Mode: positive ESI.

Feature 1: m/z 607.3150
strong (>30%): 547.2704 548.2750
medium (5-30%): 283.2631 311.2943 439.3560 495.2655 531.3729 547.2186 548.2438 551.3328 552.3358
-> Reads as siloxane background ion. A better scan would help confirm this. tR 662 s.

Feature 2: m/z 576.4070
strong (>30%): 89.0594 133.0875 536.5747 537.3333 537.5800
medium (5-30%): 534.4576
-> Reads as siloxane background ion. A better scan would help confirm this. tR 686 s.

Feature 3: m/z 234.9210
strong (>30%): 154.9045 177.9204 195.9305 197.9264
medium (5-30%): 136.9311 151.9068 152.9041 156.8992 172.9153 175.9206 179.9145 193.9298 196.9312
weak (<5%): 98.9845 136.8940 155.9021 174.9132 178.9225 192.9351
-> Reads as inorganic or metal-containing ion. tR 696 s.

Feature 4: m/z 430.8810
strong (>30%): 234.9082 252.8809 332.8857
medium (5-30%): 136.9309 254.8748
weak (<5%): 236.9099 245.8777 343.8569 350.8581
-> Reads as inorganic or metal-containing ion. tR 702 s.

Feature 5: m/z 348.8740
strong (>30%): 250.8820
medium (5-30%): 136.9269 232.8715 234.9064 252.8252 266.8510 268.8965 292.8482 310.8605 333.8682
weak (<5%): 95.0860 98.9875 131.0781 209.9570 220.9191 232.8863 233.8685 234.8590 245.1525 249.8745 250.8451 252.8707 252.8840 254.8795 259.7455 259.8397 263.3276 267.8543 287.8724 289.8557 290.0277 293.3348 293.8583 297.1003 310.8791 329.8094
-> Reads as inorganic or metal-containing ion. tR 710 s.

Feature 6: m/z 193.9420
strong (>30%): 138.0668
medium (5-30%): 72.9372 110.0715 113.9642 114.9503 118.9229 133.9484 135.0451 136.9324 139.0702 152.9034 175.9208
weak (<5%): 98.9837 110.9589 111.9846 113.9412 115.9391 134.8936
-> Reads as inorganic or metal-containing ion. tR 743 s.

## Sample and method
Sample origin: Camellia sinensis
Study design: Interlaboratory comparison of untargeted mass spectrometry data on green tea samples. Tea samples were each analysed in triplicate to assess sources of variability between labs and instruments.
Material: green tea
Study: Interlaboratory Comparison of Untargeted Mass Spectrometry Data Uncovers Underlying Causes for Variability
